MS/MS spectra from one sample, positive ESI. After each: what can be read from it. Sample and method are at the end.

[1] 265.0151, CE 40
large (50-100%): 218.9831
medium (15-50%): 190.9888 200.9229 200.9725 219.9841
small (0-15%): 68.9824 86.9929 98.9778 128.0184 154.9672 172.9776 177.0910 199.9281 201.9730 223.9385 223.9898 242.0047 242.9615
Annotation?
Likely inorganic or metal-containing ion. Retention time: 286 s.

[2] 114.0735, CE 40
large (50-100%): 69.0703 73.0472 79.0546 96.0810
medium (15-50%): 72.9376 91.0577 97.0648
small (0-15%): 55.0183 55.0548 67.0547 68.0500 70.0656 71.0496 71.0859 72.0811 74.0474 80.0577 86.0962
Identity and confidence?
Formula: undetermined. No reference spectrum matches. The spectrum may be mixed. Retention time: 286 s.

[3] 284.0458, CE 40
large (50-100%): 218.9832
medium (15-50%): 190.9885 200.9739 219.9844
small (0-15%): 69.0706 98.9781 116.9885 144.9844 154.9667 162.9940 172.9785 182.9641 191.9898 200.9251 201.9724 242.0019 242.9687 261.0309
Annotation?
Likely inorganic or metal-containing ion. Retention time: 287 s.

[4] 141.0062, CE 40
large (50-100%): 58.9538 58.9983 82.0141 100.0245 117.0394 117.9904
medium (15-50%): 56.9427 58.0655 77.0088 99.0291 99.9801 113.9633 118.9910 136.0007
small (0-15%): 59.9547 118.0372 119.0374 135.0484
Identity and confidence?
Likely magnesium adduct ion: MgC4H6N2Cl+. Retention time: 287 s.

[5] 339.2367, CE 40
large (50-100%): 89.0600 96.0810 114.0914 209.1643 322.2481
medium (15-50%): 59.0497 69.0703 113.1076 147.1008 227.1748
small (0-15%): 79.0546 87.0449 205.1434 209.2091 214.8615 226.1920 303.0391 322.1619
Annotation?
Ion formula probably C16H35O7+. This ion alone may not settle the call. Much of the strong signal is not assigned to this ion. Retention time: 287 s.

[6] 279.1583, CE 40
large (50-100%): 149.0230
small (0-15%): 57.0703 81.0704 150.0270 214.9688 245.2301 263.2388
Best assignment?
[M+H]+ of C16H22O4; a weak lead is Dibutyl phthalate, CCCCOC(=O)c1ccccc1C(=O)OCCCC or something close to it. Class: Benzene and substituted derivatives. Retention time: 287 s.
Structure candidates for C16H22O4 [M+H]+, most likely first: Dibutyl phthalate, CCCCOC(=O)c1ccccc1C(=O)OCCCC (0.56) | Diisobutyl phthalate, CC(C)COC(=O)c1ccccc1C(=O)OCC(C)C (0.08) | not listed (0.36)
Peak formulas, by exact mass: 57.0703 C4H9+ | 149.0230 C8H5O3+

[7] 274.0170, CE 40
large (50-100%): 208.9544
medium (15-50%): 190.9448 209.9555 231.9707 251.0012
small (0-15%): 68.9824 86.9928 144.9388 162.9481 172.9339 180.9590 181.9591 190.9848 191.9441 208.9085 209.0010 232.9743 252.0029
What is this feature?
Likely inorganic or metal-containing ion. Retention time: 287 s.

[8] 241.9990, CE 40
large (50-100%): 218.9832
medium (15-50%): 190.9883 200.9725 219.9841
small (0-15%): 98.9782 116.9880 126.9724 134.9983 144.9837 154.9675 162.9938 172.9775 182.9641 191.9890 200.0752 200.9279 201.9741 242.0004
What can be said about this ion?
Likely inorganic or metal-containing ion. Retention time: 287 s.

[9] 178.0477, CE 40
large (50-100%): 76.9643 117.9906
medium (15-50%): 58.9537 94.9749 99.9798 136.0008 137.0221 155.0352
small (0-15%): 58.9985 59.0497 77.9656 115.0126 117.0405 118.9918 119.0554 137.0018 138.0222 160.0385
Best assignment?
Precursor loses C3H6 to 136.0008. By mass alone: 59.0497 C3H7O+. Formula: undetermined. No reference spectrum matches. Retention time: 287 s.

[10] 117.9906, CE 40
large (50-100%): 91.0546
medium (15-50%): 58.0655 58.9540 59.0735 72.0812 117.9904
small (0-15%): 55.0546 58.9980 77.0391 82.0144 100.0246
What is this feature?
Formula: undetermined. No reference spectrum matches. The spectrum may be mixed. Retention time: 287 s.

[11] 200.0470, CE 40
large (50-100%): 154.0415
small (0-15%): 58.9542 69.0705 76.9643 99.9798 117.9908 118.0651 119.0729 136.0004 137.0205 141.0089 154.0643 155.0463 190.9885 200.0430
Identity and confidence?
[M+H]+ of C9H10ClNO2; best candidate, uncertain: Fenclonine, NC(Cc1ccc(Cl)cc1)C(=O)O. Retention time: 287 s.
Structure candidates for C9H10ClNO2 [M+H]+, most likely first: Fenclonine, NC(Cc1ccc(Cl)cc1)C(=O)O (0.54) | 2-Chloro-phenylalanine, NC(Cc1ccccc1Cl)C(=O)O (0.07) | 3-chloro-phenylalanine, NC(Cc1cccc(Cl)c1)C(=O)O (0.05) | not listed (0.34)
Peak formulas, by exact mass: 118.0651 C8H8N+ loss of CH3ClO2 | 119.0729 C8H9N+• | 154.0415 C8H9ClN+ loss of CH2O2

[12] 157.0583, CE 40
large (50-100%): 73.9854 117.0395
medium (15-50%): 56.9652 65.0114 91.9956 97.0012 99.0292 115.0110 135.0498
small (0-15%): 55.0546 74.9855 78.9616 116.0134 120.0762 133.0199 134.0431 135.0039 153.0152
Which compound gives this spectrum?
Likely magnesium adduct ion: MgC5H11NO3+. Retention time: 287 s.

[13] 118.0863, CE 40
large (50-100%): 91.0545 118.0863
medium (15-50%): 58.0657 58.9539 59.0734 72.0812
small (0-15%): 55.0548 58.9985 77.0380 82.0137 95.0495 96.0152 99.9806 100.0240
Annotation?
The ion is C5H12NO2+. The spectrum may be mixed. Retention time: 287 s.

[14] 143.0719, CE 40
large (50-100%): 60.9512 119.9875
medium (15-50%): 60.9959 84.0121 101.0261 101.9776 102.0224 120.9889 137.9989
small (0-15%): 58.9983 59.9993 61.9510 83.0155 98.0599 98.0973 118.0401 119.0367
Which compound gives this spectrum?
Formula: undetermined. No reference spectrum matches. The spectrum may be mixed. Retention time: 287 s.

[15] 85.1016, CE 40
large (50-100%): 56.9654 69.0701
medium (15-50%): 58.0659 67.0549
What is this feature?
Ion formula probably C6H13+. The spectrum may be mixed. Retention time: 287 s.

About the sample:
Sample origin: Homo sapiens
Acquired on: Thermo Q Exactive HF-X Orbitrap
Study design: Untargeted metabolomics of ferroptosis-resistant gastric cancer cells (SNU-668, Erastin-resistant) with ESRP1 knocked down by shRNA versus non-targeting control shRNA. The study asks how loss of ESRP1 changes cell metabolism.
Method: positive ion mode
Strain: SNU-668 Erastin-resistant
Genotype: non-targeting control shRNA
Material: gastric cancer cells
Run details: treatment: Control
Dataset: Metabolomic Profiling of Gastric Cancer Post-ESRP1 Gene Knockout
